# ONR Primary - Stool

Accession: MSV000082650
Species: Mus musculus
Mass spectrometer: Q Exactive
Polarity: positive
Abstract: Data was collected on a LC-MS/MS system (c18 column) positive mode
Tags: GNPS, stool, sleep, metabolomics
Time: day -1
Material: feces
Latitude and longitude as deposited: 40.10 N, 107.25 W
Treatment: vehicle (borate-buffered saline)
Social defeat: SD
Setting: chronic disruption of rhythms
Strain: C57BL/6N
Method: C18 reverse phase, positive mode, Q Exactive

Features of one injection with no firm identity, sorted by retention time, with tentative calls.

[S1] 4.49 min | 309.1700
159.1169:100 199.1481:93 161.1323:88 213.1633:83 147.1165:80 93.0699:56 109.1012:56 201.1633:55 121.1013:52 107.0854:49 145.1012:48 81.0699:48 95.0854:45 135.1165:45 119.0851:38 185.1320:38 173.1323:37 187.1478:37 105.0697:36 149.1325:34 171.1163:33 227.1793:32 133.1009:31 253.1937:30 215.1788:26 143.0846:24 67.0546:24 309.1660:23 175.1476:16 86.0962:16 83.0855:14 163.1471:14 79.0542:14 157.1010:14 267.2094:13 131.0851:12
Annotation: By mass alone: 173.1323 C13H17+, 171.1163 C13H15+, 161.1323 C12H17+, 159.1169 C12H15+, 157.1010 C12H13+, 149.1325 C11H17+, 147.1165 C11H15+, 145.1012 C11H13+, 135.1165 C10H15+, 133.1009 C10H13+, 131.0851 C10H11+, 121.1013 C9H13+, 119.0851 C9H11+, 109.1012 C8H13+, 107.0854 C8H11+, 105.0697 C8H9+, 95.0854 C7H11+, 93.0699 C7H9+, 86.0962 C5H12N+, 83.0855 C6H11+, 81.0699 C6H9+, 79.0542 C6H7+, 67.0546 C5H7+. Often a marker: 86.0962 (leucine or isoleucine immonium); isomers are possible.

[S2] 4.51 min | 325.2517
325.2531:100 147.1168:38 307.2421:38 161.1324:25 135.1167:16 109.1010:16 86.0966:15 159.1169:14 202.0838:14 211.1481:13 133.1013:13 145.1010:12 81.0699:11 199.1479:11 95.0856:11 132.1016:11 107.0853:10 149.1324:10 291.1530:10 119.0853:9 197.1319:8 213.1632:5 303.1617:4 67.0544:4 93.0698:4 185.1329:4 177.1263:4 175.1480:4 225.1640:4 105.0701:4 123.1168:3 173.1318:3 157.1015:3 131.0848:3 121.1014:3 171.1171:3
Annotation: Precursor loses H2O to 307.2421. By mass alone: 173.1318 C13H17+, 171.1171 C13H15+, 161.1324 C12H17+, 159.1169 C12H15+, 157.1015 C12H13+, 149.1324 C11H17+, 147.1168 C11H15+, 145.1010 C11H13+, 135.1167 C10H15+, 133.1013 C10H13+, 131.0848 C10H11+, 123.1168 C9H15+, 121.1014 C9H13+, 119.0853 C9H11+, 109.1010 C8H13+, 107.0853 C8H11+, 105.0701 C8H9+, 95.0856 C7H11+, 93.0698 C7H9+, 86.0966 C5H12N+, 81.0699 C6H9+, 67.0544 C5H7+. Often a marker: 86.0966 (leucine or isoleucine immonium); isomers are possible.

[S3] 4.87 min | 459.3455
219.1745:100[C15H23O+] 241.1918:11 161.1328:10[C12H17+] 95.0853:9[C7H11+] 175.1472:8[C13H19+] 173.1335:8 133.1009:8[C10H13+] 151.1160:7 62.9961:6 67.0599:6 51.0316:5
Annotation: Best ion formula, uncertain: C29H47O4+. Estimated probability 0.84.

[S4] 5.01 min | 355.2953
355.2963:100[precursor] 72.0446:47[C3H6NO+] 284.2578:41[C17H34NO2+ (C3H5NO lost)] 266.2477:30[C17H32NO+ (C3H7NO2 lost)] 159.1164:13[C12H15+ (C8H24N2O3 lost)] 81.0699:11[C6H9+] 213.1638:10 147.1168:9[C11H15+] 112.0756:8[C6H10NO+] 161.1323:8[C12H17+ (C8H22N2O3 lost)] 133.1009:8[C10H13+] 95.0854:8[C7H11+] 145.1012:7[C11H13+] 105.0699:7[C8H9+] 107.0853:7[C8H11+] 185.1324:7[C14H17+ (C6H22N2O3 lost)] 93.0700:7[C7H9+] 131.0853:7[C10H11+] 199.1475:6 121.1010:6[C9H13+] 337.2520:6 119.0855:6[C9H11+] 241.1952:5[C18H25+ (C2H14N2O3 lost)] 109.1012:4[C8H13+] 255.2096:4[C19H27+ (CH12N2O3 lost)] 173.1323:3[C13H17+ (C7H22N2O3 lost)] 62.0603:3[C2H8NO+] 135.1160:3[C10H15+] 99.0440:3[C5H7O2+] 285.2591:3 187.1485:3[C14H19+ (C6H20N2O3 lost)] 223.2050:3[C15H27O+ (C5H12N2O2 lost)] 259.1694:2 201.1640:2 319.2409:2 245.1542:2
Annotation: Ion C20H39N2O3+, likely [M+H]+ of C20H38N2O3; structure open. Class: Carboxylic acids and derivatives. This scan alone may not settle the call. Estimated probability 0.73.

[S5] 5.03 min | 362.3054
362.3055:100[precursor] 91.0540:51[C7H7+] 270.2428:25[C16H32NO2+ (C7H8 lost)] 58.0656:10[C3H8N+] 119.0857:7[C9H11+] 266.2171:5 145.1009:5[C11H13+] 88.0412:4 70.8789:4
Annotation: Tentatively C[N+](C)(CCCCCCCCCCCCCC(=O)O)Cc1ccccc1 or a related isomer (C23H40NO2, [M]+). Estimated probability 0.66.
Candidates for C23H40NO2 [M]+, with the chance of each: C[N+](C)(CCCCCCCCCCCCCC(=O)O)Cc1ccccc1, p=0.66; not listed, p=0.34

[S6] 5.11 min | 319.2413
319.2425:100[precursor] 209.1325:16[C16H17+ (C8H14 lost)] 237.1636:9[C18H21+ (C6H10 lost)] 263.1800:8[C20H23+ (C4H8 lost)] 296.1739:8 95.0855:7[C7H11+] 211.1478:6[C16H19+ (C8H12 lost)] 81.0698:6[C6H9+] 249.0916:5 105.0700:5[C8H9+] 249.1623:5 147.1169:5[C11H15+ (C13H16 lost)] 67.0547:5[C5H7+] 91.0540:5[C7H7+] 162.1585:4 120.8817:4 110.8511:4 227.1749:4 67.9543:4 84.9561:3 73.9079:3 59.0502:3
Annotation: Best ion formula, uncertain: C24H31+. This ion alone may not settle the call. Estimated probability 0.80.

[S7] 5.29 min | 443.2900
85.0285:100[C4H5O2+] 443.2852:28 60.0811:7 95.0852:7[C7H11+] 109.1009:7[C8H13+] 83.0856:5[C6H11+] 240.2389:5 187.1474:5[C14H19+] 339.4072:5 144.1022:4 133.1013:4[C10H13+] 193.0105:4 69.0704:4 121.0689:4 55.0549:4 86.0315:4 105.0697:3
Annotation: Best ion formula, uncertain: C29H40NaO2+. This ion alone may not settle the call. Estimated probability 0.63.

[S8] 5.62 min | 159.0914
159.0915:100[precursor] 132.0806:47[C9H10N+ (HCN lost)] 131.0853:17 117.0700:16[C9H9+ (CH2N2 lost)] 117.9595:15 102.0912:13 76.9332:7 130.0654:6[C9H8N+ (CH3N lost)] 135.9701:5 144.0932:5 131.9736:3 57.0704:3 97.9064:3 149.1127:3 83.9848:3
Annotation: Best ion formula, uncertain: C10H11N2+. This spectrum alone may not be enough to confirm it. Estimated probability 0.84.

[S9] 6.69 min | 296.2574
278.2476:100[C18H32NO+ (H2O lost)] 110.0600:15[C6H8NO+ (C12H26O lost)] 250.2520:11[C17H32N+ (CH2O2 lost)] 279.2506:9 296.2588:4[precursor] 250.9384:4 95.0854:3 232.9281:3
Annotation: Ion C18H34NO2+, likely [M+H]+ of C18H33NO2; structure open. Estimated probability 0.83.

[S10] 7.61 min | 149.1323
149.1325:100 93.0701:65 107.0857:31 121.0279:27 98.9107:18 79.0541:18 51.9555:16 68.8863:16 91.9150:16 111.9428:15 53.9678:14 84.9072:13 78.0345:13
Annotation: The ion is C11H17+.

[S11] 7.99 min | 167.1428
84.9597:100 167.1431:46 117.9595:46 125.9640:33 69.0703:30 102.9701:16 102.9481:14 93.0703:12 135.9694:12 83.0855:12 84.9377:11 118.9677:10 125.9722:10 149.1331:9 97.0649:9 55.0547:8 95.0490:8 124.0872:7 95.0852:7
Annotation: The ion is C11H19O+. Some main peaks are unassigned, so the spectrum may be mixed.

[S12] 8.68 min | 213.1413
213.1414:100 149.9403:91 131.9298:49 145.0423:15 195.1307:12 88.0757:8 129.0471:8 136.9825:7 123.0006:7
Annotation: Precursor loses H2O to 195.1307.

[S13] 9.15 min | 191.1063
191.1063:100[precursor] 135.0804:27[C9H11O+ (C3H4O lost)] 173.0959:10[C12H13O+ (H2O lost)] 134.0616:7 62.0001:6 82.1008:5
Annotation: Ion C12H15O2+, likely [M+H]+ of C12H14O2; structure open. Estimated probability 0.84.

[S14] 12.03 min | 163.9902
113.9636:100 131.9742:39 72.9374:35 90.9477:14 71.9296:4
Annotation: Reads as inorganic or metal-containing ion. Estimated probability 0.80.
